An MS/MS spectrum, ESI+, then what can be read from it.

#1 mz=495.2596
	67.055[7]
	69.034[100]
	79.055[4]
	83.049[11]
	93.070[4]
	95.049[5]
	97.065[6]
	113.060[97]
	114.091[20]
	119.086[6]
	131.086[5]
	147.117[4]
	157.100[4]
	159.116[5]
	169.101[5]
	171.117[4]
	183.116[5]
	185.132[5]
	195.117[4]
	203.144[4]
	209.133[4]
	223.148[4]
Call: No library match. Formula: undetermined. Low-mass fragments fit 119.086 C9H11+, 114.091 C6H12NO+, 113.060 C6H9O2+, 97.065 C6H9O+, 83.049 C5H7O+, 69.034 C4H5O+, 67.055 C5H7+. Eluted at 4.0 min.

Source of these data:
Species: Euphorbiaceae
Instrument: Q-Exactive Plus
Preparation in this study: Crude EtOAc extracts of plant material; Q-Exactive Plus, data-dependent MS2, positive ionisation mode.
Extract: ethyl acetate
Method: Q-Exactive Plus, ddMS2, positive mode
Material: plant crude extract
Setting: New Caledonia
Data set: New Caledonian Euphorbiaceae part1
Tags: euphorbiaceae, new-caledonia
